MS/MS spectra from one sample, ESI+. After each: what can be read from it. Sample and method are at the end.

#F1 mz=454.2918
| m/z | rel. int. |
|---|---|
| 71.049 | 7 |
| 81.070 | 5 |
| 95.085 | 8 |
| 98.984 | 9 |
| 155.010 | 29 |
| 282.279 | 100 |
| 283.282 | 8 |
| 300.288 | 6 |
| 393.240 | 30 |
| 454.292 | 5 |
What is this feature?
Likely the lipid LPE 16:0 (C21H44NO7P, [M+H]+). (p = 0.82). Retention time: 5.7 min.
Peaks:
- 454.292: C21H45NO7P+ (precursor)
- 393.240: C19H38O6P+ (loss of C2H7NO)
- 300.288: C18H38NO2+
- 282.279: C18H36NO+
- 155.010: C3H8O5P+
- 98.984: H4O4P+
- 95.085: C7H11+
- 81.070: C6H9+
- 71.049: C4H7O+

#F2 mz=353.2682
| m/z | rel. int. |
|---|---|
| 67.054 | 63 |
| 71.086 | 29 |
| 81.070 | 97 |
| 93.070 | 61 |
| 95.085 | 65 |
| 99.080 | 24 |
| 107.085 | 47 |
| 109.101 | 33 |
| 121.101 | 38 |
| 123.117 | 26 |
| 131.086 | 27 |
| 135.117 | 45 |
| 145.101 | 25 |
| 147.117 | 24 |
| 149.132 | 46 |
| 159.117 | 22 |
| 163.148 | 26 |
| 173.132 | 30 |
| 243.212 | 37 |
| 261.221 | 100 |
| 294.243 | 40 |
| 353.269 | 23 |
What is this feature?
A weak lead: MG 18:3, C21H36O4, [M+H]+. (p = 0.57). Retention time: 5.6 min.
Peaks:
- 353.269: C21H37O4+ (precursor)
- 261.221: C18H29O+ (loss of C3H8O3)
- 173.132: C13H17+
- 163.148: C12H19+
- 159.117: C12H15+
- 149.132: C11H17+
- 147.117: C11H15+
- 145.101: C11H13+
- 135.117: C10H15+
- 131.086: C10H11+
- 123.117: C9H15+
- 121.101: C9H13+
- 109.101: C8H13+
- 107.085: C8H11+
- 99.080: C6H11O+
- 95.085: C7H11+
- 93.070: C7H9+
- 81.070: C6H9+
- 71.086: C5H11+
- 67.054: C5H7+

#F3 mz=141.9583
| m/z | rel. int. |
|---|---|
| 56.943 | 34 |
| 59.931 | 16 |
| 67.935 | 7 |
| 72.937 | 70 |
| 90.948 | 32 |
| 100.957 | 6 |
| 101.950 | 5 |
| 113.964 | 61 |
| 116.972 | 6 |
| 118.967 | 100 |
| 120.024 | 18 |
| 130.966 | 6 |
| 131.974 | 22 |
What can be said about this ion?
Reads as inorganic or metal-containing ion. (p = 0.80). Retention time: 5.6 min.

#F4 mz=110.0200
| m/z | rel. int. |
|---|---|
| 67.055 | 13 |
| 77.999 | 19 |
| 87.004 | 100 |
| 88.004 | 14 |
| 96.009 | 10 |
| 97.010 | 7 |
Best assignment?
Probably not a sample metabolite as such: magnesium adduct ion, MgC2H4N3O+. A better scan would help confirm this. (p = 0.89). Retention time: 5.4 min.

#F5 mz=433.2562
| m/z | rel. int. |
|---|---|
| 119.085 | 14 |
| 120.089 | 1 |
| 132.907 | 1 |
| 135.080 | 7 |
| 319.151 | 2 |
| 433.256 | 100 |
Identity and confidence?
Fragments with one fitting formula: 135.080 C9H11O+, 119.085 C9H11+. No formula scored well. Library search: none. Retention time: 5.5 min.

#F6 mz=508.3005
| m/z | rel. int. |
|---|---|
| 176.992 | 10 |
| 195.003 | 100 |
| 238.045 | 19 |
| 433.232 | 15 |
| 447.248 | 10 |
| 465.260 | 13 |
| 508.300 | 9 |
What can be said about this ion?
Ion C22H48NNaO8P+, likely [M+Na]+ of C22H48NO8P; structure open. (p = 0.73). Retention time: 5.7 min.
Peaks:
- 508.300: C22H48NNaO8P+ (precursor)
- 465.260: C20H43NaO8P+ (loss of C2H5N)
- 447.248: C20H41NaO7P+ (loss of C2H7NO)
- 433.232: C19H39NaO7P+ (loss of C3H9NO)
- 238.045: C5H14NNaO6P+
- 195.003: C3H9NaO6P+
- 176.992: C3H7NaO5P+

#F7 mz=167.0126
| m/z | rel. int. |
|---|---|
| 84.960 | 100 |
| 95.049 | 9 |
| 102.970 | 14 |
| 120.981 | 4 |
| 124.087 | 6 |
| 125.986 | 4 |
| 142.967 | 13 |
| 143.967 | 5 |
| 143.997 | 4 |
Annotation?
Reads as inorganic or metal-containing ion. (p = 0.80). Retention time: 5.6 min.

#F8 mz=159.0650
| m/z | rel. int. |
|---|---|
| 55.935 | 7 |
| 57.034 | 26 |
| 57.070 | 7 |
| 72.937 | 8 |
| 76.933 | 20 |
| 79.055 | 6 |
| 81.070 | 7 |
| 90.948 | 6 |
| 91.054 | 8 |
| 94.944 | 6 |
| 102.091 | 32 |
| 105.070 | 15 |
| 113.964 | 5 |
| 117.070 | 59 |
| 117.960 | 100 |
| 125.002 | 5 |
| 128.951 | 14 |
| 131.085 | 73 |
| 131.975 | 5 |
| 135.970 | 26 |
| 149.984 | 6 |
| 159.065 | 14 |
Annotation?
Ion formula probably C7H11O4+. A better scan would help confirm this. Retention time: 5.7 min.

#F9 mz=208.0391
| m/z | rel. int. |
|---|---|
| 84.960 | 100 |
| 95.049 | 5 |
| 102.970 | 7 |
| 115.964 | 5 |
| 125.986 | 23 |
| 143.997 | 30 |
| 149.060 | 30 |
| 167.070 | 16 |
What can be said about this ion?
Reads as inorganic or metal-containing ion. (p = 0.80). Retention time: 5.6 min.

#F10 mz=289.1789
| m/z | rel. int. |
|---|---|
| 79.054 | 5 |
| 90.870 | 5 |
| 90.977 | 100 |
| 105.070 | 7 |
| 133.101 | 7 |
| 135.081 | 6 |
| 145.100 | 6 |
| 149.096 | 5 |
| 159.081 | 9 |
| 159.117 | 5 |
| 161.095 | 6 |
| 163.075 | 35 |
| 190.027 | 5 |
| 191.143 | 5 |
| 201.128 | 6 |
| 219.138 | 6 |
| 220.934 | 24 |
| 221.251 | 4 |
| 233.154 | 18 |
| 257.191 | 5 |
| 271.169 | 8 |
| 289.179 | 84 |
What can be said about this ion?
Ion formula probably C18H25O3+. Retention time: 5.8 min.

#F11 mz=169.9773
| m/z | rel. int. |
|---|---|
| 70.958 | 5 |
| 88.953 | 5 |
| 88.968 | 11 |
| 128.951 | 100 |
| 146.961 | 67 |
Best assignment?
Reads as inorganic or metal-containing ion. (p = 0.80). Retention time: 5.7 min.

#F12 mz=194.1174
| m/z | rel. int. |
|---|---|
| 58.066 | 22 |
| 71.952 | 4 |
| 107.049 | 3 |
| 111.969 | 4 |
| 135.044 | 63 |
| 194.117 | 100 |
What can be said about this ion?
Tentatively (4-carboxyphenyl)methyl-trimethylazanium, C[N+](C)(C)Cc1ccc(C(=O)O)cc1 (C11H16NO2, [M]+). (p = 0.57). Retention time: 5.7 min.
Peaks:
- 194.117: C11H16NO2+ (precursor)
- 135.044: C8H7O2+ (loss of C3H9N)
- 107.049: C7H7O+ (loss of C4H9NO)
- 58.066: C3H8N+
Structure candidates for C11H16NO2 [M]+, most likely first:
- (4-carboxyphenyl)methyl-trimethylazanium, C[N+](C)(C)Cc1ccc(C(=O)O)cc1: 57%
- (3-carboxyphenyl)methyl-trimethylazanium, C[N+](C)(C)Cc1cccc(C(=O)O)c1: 6%
- other: 37%

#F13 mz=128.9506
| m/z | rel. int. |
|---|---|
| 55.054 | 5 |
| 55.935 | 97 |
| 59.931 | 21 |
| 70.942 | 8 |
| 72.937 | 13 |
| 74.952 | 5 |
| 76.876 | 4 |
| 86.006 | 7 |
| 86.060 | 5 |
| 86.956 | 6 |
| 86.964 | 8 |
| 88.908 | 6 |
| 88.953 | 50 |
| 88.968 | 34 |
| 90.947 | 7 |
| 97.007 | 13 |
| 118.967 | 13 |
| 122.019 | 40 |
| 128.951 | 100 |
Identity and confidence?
Reads as inorganic or metal-containing ion. (p = 0.80). Retention time: 5.8 min.

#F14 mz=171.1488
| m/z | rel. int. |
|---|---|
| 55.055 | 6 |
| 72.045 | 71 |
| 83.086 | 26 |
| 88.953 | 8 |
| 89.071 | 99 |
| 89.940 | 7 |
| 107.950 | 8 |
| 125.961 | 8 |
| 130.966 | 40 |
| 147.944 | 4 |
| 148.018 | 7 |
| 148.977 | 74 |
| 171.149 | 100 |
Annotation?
Tentatively 3-Cyclohexyl-1,1-dimethylurea, CN(C)C(=O)NC1CCCCC1 (C9H18N2O, [M+H]+). (p = 0.59). Retention time: 5.4 min.
Peaks:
- 171.149: C9H19N2O+ (precursor)
- 89.071: C3H9N2O+ (loss of C6H10)
- 83.086: C6H11+ (loss of C3H8N2O)
- 72.045: C3H6NO+ (loss of C6H13N)
- 55.055: C4H7+
Structure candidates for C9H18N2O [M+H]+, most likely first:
- 3-Cyclohexyl-1,1-dimethylurea, CN(C)C(=O)NC1CCCCC1: 59%
- other: 41%

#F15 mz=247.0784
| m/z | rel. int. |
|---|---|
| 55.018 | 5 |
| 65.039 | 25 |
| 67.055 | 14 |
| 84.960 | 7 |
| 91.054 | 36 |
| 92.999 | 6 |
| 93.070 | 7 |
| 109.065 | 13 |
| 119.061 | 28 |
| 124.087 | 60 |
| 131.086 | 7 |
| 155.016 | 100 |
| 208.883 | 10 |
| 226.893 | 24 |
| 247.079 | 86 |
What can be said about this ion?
Likely 1-methyl-4-(4-methylphenyl)sulfonylbenzene, Cc1ccc(S(=O)(=O)c2ccc(C)cc2)cc1 (C14H14O2S, [M+H]+). Likely class: Benzene and substituted derivatives. (p = 0.74). Retention time: 5.6 min.
Peaks:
- 247.079: C14H15O2S+ (precursor)
- 155.016: C7H7O2S+ (loss of C7H8)
- 131.086: C10H11+
- 109.065: C7H9O+
- 93.070: C7H9+
- 91.054: C7H7+
- 67.055: C5H7+
- 65.039: C5H5+
- 55.018: C3H3O+
Structure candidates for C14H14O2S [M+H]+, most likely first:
- 1-methyl-4-(4-methylphenyl)sulfonylbenzene, Cc1ccc(S(=O)(=O)c2ccc(C)cc2)cc1: 74%
- other: 26%

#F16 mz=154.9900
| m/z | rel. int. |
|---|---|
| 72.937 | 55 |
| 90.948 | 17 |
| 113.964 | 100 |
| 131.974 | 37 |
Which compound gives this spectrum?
Reads as inorganic or metal-containing ion. (p = 0.80). Retention time: 5.5 min.

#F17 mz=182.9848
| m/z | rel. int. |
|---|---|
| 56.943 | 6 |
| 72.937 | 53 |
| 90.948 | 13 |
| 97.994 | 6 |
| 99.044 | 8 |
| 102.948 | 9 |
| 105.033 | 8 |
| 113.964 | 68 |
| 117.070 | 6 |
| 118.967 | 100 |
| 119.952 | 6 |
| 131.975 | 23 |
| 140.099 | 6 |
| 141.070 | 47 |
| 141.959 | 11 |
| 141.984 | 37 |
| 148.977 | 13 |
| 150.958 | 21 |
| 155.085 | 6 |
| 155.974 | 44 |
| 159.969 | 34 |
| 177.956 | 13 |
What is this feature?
Reads as inorganic or metal-containing ion. (p = 0.80). Retention time: 5.5 min.

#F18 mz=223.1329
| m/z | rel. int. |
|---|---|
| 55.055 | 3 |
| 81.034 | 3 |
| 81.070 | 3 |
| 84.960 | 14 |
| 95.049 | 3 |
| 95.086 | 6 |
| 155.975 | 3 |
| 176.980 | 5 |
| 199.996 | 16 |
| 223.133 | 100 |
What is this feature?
Ion formula C13H19O3+; adduct and structure open. A better scan would help confirm this. Retention time: 5.7 min.

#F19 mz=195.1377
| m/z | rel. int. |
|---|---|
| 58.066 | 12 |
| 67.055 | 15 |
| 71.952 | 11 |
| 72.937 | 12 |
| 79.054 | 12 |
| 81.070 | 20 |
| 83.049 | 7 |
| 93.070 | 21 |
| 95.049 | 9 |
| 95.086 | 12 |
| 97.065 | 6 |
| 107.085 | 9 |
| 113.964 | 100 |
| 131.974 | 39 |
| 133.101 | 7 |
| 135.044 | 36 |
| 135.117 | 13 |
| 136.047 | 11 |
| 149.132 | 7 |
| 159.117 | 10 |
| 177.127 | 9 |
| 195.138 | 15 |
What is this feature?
Ion formula C12H19O2+; adduct and structure open. Some main peaks are unassigned, so the spectrum may be mixed. Retention time: 5.6 min.

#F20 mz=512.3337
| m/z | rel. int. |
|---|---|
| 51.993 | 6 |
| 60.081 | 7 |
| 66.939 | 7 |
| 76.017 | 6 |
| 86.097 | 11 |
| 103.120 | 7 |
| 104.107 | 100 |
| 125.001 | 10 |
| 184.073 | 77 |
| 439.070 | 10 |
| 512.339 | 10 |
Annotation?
A weak lead: LPC 16:0;O, C24H50NO8P, [M+H]+. (p = 0.97). Retention time: 5.7 min.
Peaks:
- 512.339: C24H51NO8P+ (precursor)
- 184.073: C5H15NO4P+
- 104.107: C5H14NO+
- 86.097: C5H12N+
- 60.081: C3H10N+

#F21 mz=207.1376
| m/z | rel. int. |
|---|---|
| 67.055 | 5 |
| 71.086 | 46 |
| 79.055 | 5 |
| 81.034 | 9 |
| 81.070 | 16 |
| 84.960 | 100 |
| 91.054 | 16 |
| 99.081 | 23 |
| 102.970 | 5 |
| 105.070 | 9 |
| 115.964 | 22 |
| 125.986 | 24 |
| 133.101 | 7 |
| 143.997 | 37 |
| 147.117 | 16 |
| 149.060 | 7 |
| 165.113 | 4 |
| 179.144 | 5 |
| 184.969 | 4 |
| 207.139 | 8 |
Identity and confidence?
Ion formula probably C13H19O2+. A better scan would help confirm this. Some main peaks are unassigned, so the spectrum may be mixed. Retention time: 5.5 min.

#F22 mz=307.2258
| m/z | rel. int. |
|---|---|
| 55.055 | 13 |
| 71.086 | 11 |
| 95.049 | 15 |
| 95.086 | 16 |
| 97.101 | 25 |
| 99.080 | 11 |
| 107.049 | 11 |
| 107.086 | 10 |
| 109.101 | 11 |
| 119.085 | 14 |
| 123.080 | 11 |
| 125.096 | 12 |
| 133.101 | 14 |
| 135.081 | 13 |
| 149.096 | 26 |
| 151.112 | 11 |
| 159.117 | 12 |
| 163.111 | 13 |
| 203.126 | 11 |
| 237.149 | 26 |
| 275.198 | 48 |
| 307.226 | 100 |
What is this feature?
Ion formula C19H31O3+; adduct and structure open. (p = 0.99). Retention time: 5.8 min.
Peaks:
- 307.226: C19H31O3+ (precursor)
- 237.149: C14H21O3+ (loss of C5H10)
- 163.111: C11H15O+
- 159.117: C12H15+
- 151.112: C10H15O+
- 149.096: C10H13O+
- 135.081: C9H11O+
- 133.101: C10H13+
- 125.096: C8H13O+
- 123.080: C8H11O+
- 119.085: C9H11+
- 109.101: C8H13+
- 107.086: C8H11+
- 107.049: C7H7O+
- 99.080: C6H11O+
- 97.101: C7H13+
- 95.086: C7H11+
- 95.049: C6H7O+
- 71.086: C5H11+
- 55.055: C4H7+

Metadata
Source: Mus musculus
Acquired on: Q Exactive
Preparation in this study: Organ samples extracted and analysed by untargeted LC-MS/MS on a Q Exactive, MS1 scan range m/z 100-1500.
Sample: material: heart; sex: female
Dataset: ABX 3D Mouse Plates 22-28
Keywords: 3DMouse
